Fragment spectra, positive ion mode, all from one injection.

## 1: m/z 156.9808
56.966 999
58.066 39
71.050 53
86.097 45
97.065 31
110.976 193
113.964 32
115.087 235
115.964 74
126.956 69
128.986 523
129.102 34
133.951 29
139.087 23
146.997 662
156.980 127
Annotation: Neutral losses: CO to 128.986, CH2O2 to 110.976. Formula: undetermined. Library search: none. It comes off at 0.3 min.

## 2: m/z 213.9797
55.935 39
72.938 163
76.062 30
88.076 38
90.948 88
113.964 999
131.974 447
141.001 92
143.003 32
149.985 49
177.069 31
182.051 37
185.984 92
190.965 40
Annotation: Likely inorganic or metal-containing ion. It comes off at 0.4 min.

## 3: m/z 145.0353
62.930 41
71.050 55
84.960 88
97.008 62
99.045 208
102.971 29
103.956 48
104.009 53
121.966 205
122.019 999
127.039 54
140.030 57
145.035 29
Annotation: Formula: undetermined. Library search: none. It comes off at 0.4 min.

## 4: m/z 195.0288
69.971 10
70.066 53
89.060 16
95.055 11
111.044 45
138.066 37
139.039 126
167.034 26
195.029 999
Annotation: Neutral losses: CO to 167.034. Formula: undetermined. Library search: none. It comes off at 0.7 min.

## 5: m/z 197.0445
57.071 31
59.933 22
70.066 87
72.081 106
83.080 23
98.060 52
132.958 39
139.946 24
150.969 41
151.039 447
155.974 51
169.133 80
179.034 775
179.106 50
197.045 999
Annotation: Neutral losses: H2O to 179.034, CH2O2 to 151.039. By mass alone: 151.039 C8H7O3+. Formula: undetermined. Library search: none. It comes off at 1.4 min.

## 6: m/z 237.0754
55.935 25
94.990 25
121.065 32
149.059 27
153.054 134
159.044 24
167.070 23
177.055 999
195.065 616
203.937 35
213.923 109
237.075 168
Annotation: Neutral losses: C2H2O to 195.065, C2H4O2 to 177.055. Formula: undetermined. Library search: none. It comes off at 2.4 min.

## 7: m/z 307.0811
96.027 28
154.861 39
158.184 29
167.034 57 C8H7O4+
169.924 34
177.055 63 C10H9O3+
181.024 71
181.049 173
183.045 38
191.034 117 C10H7O4+
201.055 147 C12H9O3+
205.049 187 C11H9O4+
209.045 114 C10H9O5+ loss of C5H6O2
219.066 53 C12H11O4+ loss of C3H4O3
223.059 144
223.978 32
229.050 93 C13H9O4+ loss of C2H6O3
247.060 999 C13H11O5+ loss of C2H4O2
249.039 69
253.034 296
265.049 28
265.071 779 C13H13O6+ loss of C2H2O
267.050 408 C12H11O7+ loss of C3H4
285.294 36
289.071 391 C15H13O6+ loss of H2O
297.822 29
304.077 33
307.082 76 C15H15O7+ (precursor)
Annotation: Tentative composition C15H15O7+. It comes off at 2.9 min.
Ranked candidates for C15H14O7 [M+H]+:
  COC1CC(c2c(O)cc3cc(C)oc(=O)c3c2O)OC1=O: 0.16
  something else: 0.84

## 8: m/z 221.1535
67.055 56 C5H7+
79.055 74 C6H7+
81.071 103 C6H9+
83.050 58 C5H7O+
84.960 86
90.977 687
91.055 169 C7H7+
93.070 104 C7H9+
95.086 65 C7H11+
105.070 203 C8H9+
107.086 117 C8H11+
119.086 224 C9H11+
121.066 61 C8H9O+
121.101 76 C9H13+
129.070 57
133.101 145 C10H13+ loss of C4H8O2
135.080 53 C9H11O+ loss of C5H10O
137.060 46 C8H9O2+ loss of C6H12
147.081 61 C10H11O+ loss of C4H10O
147.117 78 C11H15+ loss of C3H6O2
159.117 151 C12H15+ loss of C2H6O2
161.096 80 C11H13O+ loss of C3H8O
161.132 999 C12H17+ loss of C2H4O2
165.091 54 C10H13O2+ loss of C4H8
175.148 152 C13H19+ loss of CH2O2
185.133 215 C14H17+ loss of 2 H2O
203.144 237 C14H19O+ loss of H2O
221.154 503 C14H21O2+ (precursor)
Annotation: Ion C14H21O2+, likely [M+H]+ of C14H20O2; structure open. It comes off at 4.1 min.

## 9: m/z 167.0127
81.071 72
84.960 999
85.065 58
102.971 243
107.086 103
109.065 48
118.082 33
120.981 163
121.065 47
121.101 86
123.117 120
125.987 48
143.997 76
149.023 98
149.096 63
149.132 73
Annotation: Likely inorganic or metal-containing ion. It comes off at 4.3 min.

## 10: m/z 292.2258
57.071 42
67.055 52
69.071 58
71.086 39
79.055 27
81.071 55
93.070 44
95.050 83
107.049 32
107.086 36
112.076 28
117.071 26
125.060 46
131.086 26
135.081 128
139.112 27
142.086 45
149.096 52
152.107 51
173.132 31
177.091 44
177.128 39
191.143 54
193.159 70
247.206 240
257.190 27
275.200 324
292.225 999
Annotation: Neutral losses: NH3 to 275.200, CH3NO to 247.206. By mass alone: 152.107 C9H14NO+, 139.112 C9H15O+, 135.081 C9H11O+, 131.086 C10H11+, 125.060 C7H9O2+, 112.076 C6H10NO+, 107.086 C8H11+, 107.049 C7H7O+, 95.050 C6H7O+, 93.070 C7H9+, 79.055 C6H7+, 71.086 C5H11+, 69.071 C5H9+, 67.055 C5H7+. Formula: undetermined. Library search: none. It comes off at 5.8 min.

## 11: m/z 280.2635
55.055 208 C4H7+
57.071 344 C4H9+
67.055 414 C5H7+
69.071 468 C5H9+
71.086 191 C5H11+
81.070 771 C6H9+
82.946 356
83.086 451 C6H11+
93.070 267 C7H9+
95.086 999 C7H11+
97.065 160 C6H9O+
97.102 340 C7H13+
100.076 140 C5H10NO+
107.086 186 C8H11+
109.101 513 C8H13+
114.092 201 C6H12NO+
119.086 184 C9H11+
121.102 327 C9H13+
123.117 267 C9H15+
133.101 280 C10H13+
135.117 162 C10H15+
137.133 195 C10H17+
147.117 141 C11H15+
149.133 153 C11H17+
161.132 190
245.226 624
263.237 783 C18H31O+ loss of NH3
280.264 799 C18H34NO+ (precursor)
Annotation: Composition C18H34NO+; not identified further. It comes off at 5.9 min.

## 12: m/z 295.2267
57.071 150 C4H9+
67.055 155 C5H7+
69.071 114 C5H9+
79.055 121 C6H7+
80.949 85
81.070 255 C6H9+
83.086 83 C6H11+
85.102 272 C6H13+
90.977 248
91.055 84 C7H7+
93.070 164 C7H9+
95.050 153 C6H7O+
95.086 168 C7H11+
97.102 98 C7H13+
105.071 99 C8H9+
107.086 117 C8H11+
109.102 163 C8H13+
113.097 200 C7H13O+
121.102 106 C9H13+
125.097 92 C8H13O+
133.102 125 C10H13+
147.117 108 C11H15+
149.096 72 C10H13O+
149.133 84 C11H17+
151.112 212 C10H15O+
165.127 421 C11H17O+
277.216 632
295.226 999 C18H31O3+ (precursor)
Annotation: Composition C18H31O3+; not identified further. It comes off at 6.0 min.
Ranked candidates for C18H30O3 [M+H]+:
  8-(5-hexylfuran-2-yl)octanoic acid, CCCCCCc1ccc(CCCCCCCC(=O)O)o1: 0.23
  something else: 0.77

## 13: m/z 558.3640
109.025 63
128.071 999 C6H10NO2+
158.964 94
172.060 254 C7H10NO4+
196.214 56
225.757 63
280.764 61
378.302 141 C23H40NO3+
396.313 488 C23H42NO4+
Annotation: Tentatively Epicoccamide, CC(CCCCCCCCCCCCCCOC1OC(CO)C(O)C(O)C1O)C(O)=C1C(=O)C(C)N(C)C1=O or a related isomer (C29H51NO9, [M+H]+). It comes off at 8.3 min.
Ranked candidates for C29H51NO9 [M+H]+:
  Epicoccamide, CC(CCCCCCCCCCCCCCOC1OC(CO)C(O)C(O)C1O)C(O)=C1C(=O)C(C)N(C)C1=O: 0.59
  something else: 0.41

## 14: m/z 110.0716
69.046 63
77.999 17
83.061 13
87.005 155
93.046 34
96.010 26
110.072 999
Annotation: Tentative composition C5H8N3+. It comes off at 9.0 min.

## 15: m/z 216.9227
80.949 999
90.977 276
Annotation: Likely inorganic or metal-containing ion. It comes off at 9.1 min.

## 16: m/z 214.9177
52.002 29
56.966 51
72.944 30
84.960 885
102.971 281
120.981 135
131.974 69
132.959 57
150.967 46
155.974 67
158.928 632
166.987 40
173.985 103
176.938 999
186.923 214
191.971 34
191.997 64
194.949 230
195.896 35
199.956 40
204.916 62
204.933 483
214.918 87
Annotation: Likely inorganic or metal-containing ion. It comes off at 12.1 min.

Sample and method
MS platform: Q Exactive
Study: samples run for paper
